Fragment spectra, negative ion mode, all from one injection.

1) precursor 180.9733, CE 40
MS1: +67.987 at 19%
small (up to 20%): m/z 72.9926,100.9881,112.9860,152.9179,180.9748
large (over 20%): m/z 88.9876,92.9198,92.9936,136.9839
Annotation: Reads as inorganic or metal-containing ion. RT = 146 s

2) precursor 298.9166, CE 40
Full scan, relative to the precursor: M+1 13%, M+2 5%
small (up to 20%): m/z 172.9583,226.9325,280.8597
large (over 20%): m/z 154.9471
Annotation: Reads as inorganic or metal-containing ion. RT = 144 s

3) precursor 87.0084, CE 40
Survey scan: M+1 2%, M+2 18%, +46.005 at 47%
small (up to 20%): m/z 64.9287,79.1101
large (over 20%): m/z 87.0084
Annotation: Best ion formula, uncertain: C3H3O3-. A better scan would help confirm this. RT = 145 s

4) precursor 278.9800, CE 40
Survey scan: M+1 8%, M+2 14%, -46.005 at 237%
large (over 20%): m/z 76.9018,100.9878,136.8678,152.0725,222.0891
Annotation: Reads as inorganic or metal-containing ion. RT = 146 s

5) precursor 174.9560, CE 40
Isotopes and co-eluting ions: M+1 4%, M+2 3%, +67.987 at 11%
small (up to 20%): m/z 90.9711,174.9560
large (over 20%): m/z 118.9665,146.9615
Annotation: Likely calcium adduct ion: CaC3H3O6-. RT = 147 s

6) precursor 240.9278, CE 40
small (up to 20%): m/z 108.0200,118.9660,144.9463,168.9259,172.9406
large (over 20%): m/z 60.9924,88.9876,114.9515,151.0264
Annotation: Reads as inorganic or metal-containing ion. The spectrum may be mixed. RT = 149 s

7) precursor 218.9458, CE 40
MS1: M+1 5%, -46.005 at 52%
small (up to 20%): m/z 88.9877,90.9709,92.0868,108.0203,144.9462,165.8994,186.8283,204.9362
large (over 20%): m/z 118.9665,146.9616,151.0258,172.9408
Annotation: Reads as inorganic or metal-containing ion. RT = 145 s

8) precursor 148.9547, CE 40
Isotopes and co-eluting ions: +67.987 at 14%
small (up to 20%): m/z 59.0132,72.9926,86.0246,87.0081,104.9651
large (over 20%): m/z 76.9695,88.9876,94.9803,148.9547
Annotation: Reads as inorganic or metal-containing ion. RT = 148 s

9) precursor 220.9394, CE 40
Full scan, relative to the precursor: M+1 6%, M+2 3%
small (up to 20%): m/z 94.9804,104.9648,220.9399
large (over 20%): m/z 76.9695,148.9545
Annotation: Reads as inorganic or metal-containing ion. RT = 149 s

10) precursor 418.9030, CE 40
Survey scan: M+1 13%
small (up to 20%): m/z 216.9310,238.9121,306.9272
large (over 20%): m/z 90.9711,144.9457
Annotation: Reads as inorganic or metal-containing ion. RT = 150 s

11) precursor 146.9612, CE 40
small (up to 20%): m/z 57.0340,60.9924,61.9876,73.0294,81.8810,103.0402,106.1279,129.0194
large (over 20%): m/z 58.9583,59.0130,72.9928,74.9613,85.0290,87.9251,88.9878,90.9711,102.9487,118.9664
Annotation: Reads as inorganic or metal-containing ion. The spectrum may be mixed. RT = 142 s

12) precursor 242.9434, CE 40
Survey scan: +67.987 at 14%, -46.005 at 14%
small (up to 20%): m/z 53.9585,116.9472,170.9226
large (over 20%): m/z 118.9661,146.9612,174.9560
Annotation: Reads as inorganic or metal-containing ion. RT = 145 s

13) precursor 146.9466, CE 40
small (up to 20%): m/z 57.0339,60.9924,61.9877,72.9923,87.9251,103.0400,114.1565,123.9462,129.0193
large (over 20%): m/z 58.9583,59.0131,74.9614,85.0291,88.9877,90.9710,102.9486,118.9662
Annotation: Reads as inorganic or metal-containing ion. The spectrum may be mixed. RT = 142 s

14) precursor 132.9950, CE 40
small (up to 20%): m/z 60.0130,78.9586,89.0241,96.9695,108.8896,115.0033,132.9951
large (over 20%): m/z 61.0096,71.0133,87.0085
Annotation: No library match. No formula scored well. The spectrum may be mixed. RT = 151 s

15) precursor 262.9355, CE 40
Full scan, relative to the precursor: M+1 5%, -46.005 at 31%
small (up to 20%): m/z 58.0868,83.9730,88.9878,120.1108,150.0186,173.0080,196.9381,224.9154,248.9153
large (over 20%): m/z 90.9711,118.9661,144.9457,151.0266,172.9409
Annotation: Reads as inorganic or metal-containing ion. RT = 147 s

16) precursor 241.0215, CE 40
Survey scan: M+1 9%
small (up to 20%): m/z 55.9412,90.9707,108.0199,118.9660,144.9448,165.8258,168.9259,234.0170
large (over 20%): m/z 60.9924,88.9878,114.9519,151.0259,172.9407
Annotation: Best ion formula, uncertain: C7H5N4O6-. RT = 149 s.
Peaks:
- m/z 60.9924 CHO3- loss of C6H4N4O3
- m/z 88.9878 C2HO4- loss of C5H4N4O2
- m/z 108.0199 C4H2N3O- loss of C3H3NO5
- m/z 151.0259 C5H3N4O2- loss of C2H2O4

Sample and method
Source: Canis lupus familiaris
Instrument: Thermo Q Exactive Orbitrap
Material: serum
This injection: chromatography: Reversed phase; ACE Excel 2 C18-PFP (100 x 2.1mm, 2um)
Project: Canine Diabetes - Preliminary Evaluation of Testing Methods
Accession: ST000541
